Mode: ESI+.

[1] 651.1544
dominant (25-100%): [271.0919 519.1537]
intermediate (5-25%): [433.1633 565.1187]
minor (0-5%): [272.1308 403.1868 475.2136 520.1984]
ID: Ion formula probably C29H31O17+. This scan alone may not settle the call. Some main peaks are unassigned, so the spectrum may be mixed. Observed at 47.9 min. Energy setting: 35.

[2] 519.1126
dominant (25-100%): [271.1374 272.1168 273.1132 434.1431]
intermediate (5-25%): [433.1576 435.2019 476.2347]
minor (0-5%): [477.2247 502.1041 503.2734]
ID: Ion formula probably C24H23O13+. This scan alone may not settle the call. Some main peaks are unassigned, so the spectrum may be mixed. Observed at 49.8 min. Energy setting: 35.

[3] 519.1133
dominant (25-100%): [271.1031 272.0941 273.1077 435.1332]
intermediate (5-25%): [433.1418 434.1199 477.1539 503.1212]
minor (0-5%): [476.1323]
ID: Ion formula probably C24H23O13+. This scan alone may not settle the call. Some main peaks are unassigned, so the spectrum may be mixed. Observed at 49.8 min. Energy setting: 35.

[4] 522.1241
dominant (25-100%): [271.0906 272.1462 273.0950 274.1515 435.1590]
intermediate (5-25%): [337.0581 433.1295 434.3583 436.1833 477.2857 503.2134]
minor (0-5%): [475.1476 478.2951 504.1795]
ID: No confident formula. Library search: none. Observed at 50.1 min. Energy setting: 35.

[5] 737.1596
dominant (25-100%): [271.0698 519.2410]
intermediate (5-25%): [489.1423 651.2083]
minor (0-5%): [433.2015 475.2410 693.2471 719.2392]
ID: No confident formula. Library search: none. Observed at 48.9 min. Energy setting: 35.

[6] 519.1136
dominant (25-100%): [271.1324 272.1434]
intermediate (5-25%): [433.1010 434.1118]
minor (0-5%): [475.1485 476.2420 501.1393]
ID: Ion formula probably C24H23O13+. This scan alone may not settle the call. Estimated probability 0.88. Observed at 50.2 min. Energy setting: 35.
Structure candidates, most likely first: Pelargonidin 3-O-(6-O-malonyl-glucoside), O=C(O)CC(=O)OCC1OC(Oc2cc3c(O)cc(O)cc3[o+]c2-c2ccc(O)cc2)C(O)C(O)C1O as [M]+ 0.07; Malonylgenistin, O=C(O)CC(=O)OCC1OC(Oc2cc(O)c3c(=O)c(-c4ccc(O)cc4)coc3c2)C(O)C(O)C1O as [M+H]+ 0.03; none of these 0.90
Annotated peaks: 271.1324 C17H19O3+

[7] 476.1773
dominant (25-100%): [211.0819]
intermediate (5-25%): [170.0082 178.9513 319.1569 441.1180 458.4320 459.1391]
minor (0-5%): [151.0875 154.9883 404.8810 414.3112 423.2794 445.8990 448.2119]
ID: Formula candidates: C19H31N3O9P+ (score 0.28, explains 52%). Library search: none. Observed at 51.2 min. Energy setting: 35.

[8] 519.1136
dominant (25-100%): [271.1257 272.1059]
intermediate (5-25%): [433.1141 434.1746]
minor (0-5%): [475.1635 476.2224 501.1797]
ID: Ion formula probably C24H23O13+. This scan alone may not settle the call. Some main peaks are unassigned, so the spectrum may be mixed. Observed at 50.2 min. Energy setting: 35.

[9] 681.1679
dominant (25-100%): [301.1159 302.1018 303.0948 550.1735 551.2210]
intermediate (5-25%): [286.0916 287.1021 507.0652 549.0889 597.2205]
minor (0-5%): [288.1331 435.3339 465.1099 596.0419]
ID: Ion formula probably C30H33O18+. This scan alone may not settle the call. Observed at 49.0 min. Energy setting: 35.

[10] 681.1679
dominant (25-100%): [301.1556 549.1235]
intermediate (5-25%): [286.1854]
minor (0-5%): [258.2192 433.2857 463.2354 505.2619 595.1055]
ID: Ion formula probably C30H33O18+. This scan alone may not settle the call. Some main peaks are unassigned, so the spectrum may be mixed. Observed at 49.0 min. Energy setting: 35.

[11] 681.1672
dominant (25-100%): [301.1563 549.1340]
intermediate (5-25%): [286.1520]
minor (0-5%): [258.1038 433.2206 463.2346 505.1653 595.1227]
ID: Ion formula probably C30H33O18+. This scan alone may not settle the call. Observed at 48.9 min. Energy setting: 35.

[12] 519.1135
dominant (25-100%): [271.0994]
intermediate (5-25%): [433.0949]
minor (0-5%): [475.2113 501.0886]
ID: Ion formula probably C24H23O13+. This scan alone may not settle the call. Some main peaks are unassigned, so the spectrum may be mixed. Observed at 50.1 min. Energy setting: 35.

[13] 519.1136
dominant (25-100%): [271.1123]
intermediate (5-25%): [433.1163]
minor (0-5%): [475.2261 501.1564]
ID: Ion formula probably C24H23O13+. This scan alone may not settle the call. Estimated probability 0.88. Observed at 50.1 min. Energy setting: 35.
Structure candidates, most likely first: Pelargonidin 3-O-(6-O-malonyl-glucoside), O=C(O)CC(=O)OCC1OC(Oc2cc3c(O)cc(O)cc3[o+]c2-c2ccc(O)cc2)C(O)C(O)C1O as [M]+ 0.07; Malonylgenistin, O=C(O)CC(=O)OCC1OC(Oc2cc(O)c3c(=O)c(-c4ccc(O)cc4)coc3c2)C(O)C(O)C1O as [M+H]+ 0.03; none of these 0.90
Annotated peaks: 271.1123 C20H15O+

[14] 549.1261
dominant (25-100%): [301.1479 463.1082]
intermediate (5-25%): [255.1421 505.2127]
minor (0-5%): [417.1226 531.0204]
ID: Formula candidates: C22H31O12P2+ (score 0.10, explains 82%). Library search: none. Observed at 50.9 min. Energy setting: 35.

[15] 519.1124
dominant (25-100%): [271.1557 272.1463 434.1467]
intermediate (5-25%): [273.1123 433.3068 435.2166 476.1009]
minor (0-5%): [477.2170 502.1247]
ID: Ion formula probably C24H23O13+. This scan alone may not settle the call. Some main peaks are unassigned, so the spectrum may be mixed. Observed at 49.9 min. Energy setting: 35.

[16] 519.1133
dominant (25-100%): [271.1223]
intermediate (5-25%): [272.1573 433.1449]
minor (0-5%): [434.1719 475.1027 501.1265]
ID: Ion formula probably C24H23O13+. This scan alone may not settle the call. Some main peaks are unassigned, so the spectrum may be mixed. Observed at 49.8 min. Energy setting: 35.

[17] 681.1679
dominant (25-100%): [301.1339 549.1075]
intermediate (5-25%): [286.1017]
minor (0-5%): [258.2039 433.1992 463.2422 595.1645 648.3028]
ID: Ion formula probably C30H33O18+. This scan alone may not settle the call. Some main peaks are unassigned, so the spectrum may be mixed. Observed at 48.9 min. Energy setting: 35.

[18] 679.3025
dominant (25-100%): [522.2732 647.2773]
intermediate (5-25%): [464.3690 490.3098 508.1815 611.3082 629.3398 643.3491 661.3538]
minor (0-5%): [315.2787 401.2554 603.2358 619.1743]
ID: Losses from the precursor: CH4O to 647.2773. Formula candidates: C38H48FN2O4S2+ (score 0.16, explains 75%). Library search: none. Observed at 48.7 min. Energy setting: 35.

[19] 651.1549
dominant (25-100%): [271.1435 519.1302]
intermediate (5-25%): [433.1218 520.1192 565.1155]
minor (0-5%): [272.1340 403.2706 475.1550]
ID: Ion formula probably C29H31O17+. This scan alone may not settle the call. Some main peaks are unassigned, so the spectrum may be mixed. Observed at 47.8 min. Energy setting: 35.

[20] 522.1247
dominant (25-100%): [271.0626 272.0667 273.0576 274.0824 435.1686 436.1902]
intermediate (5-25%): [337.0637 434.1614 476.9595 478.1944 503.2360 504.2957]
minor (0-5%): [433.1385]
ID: Formula candidates: C15H30N3O13P2+ (score 0.80, explains 73%). If C15H30N3O13P2+: peaks explained: 274.0824 C13H12N3O4+, 273.0576 C6H13N2O10+, 272.0667 C13H10N3O4+. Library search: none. Observed at 50.0 min. Energy setting: 35.

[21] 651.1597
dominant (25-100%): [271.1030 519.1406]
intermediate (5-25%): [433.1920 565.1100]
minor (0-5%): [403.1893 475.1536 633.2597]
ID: Formula candidates: C26H37O15P2+ (score 0.74, explains 95%). Top candidate: [M+H]+ of C26H36O15P2. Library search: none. Observed at 50.8 min. Energy setting: 35.

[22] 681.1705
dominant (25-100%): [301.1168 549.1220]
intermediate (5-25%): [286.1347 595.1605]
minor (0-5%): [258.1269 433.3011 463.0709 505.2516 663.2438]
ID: Formula candidates: C36H29N2O12+ (score 0.14, explains 77%). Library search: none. Observed at 49.4 min. Energy setting: 35.

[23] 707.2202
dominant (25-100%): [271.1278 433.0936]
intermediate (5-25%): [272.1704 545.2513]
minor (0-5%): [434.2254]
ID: Formula candidates: C37H36N2NaO11+ (score 0.37, explains 85%). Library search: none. Observed at 50.3 min. Energy setting: 35.

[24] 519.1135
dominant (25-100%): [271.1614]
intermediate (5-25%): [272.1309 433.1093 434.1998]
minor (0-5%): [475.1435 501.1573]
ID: Ion formula probably C24H23O13+. This scan alone may not settle the call. Some main peaks are unassigned, so the spectrum may be mixed. Observed at 50.1 min. Energy setting: 35.

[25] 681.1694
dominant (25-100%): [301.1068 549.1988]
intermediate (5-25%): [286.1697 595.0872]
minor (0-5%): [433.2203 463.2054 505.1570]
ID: Ion formula probably C30H33O18+. This scan alone may not settle the call. Estimated probability 0.73. Observed at 49.5 min. Energy setting: 35.
Annotated peaks: 301.1068 C17H17O5+; 549.1988 C27H33O12+

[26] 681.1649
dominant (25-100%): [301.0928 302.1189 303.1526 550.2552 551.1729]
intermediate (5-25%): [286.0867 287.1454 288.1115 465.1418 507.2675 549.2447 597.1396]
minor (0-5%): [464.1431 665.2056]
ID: Ion formula probably C30H33O18+. This scan alone may not settle the call. Observed at 48.6 min. Energy setting: 35.

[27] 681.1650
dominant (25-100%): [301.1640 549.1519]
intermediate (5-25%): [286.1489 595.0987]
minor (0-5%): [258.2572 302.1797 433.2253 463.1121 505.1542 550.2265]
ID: Formula candidates: C24H34N4O17P+ (score 0.14, explains 90%). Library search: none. Observed at 48.5 min. Energy setting: 35.

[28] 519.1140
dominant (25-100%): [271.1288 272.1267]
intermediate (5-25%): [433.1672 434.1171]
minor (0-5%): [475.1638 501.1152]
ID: Ion formula probably C24H23O13+. This scan alone may not settle the call. Some main peaks are unassigned, so the spectrum may be mixed. Observed at 49.8 min. Energy setting: 35.

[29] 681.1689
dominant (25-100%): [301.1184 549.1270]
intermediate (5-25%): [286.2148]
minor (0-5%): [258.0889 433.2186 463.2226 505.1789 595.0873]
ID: Losses from the precursor: C5H8O4 to 549.1270. Formula candidates: C29H34N2O15P+ (score 0.10, explains 90%). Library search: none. Observed at 49.0 min. Energy setting: 35.

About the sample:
Listed for the study as a whole: Petroselinum crispum, blank sample
Acquired on: LTQ-FT (Thermo Fisher Scientific)
Sample metadata: treatment: cultivation shelf grown; organism: Petroselinum crispum; tissue: root; cultivar: Paramount
Dataset: LC-MS analysis of parsley
Repository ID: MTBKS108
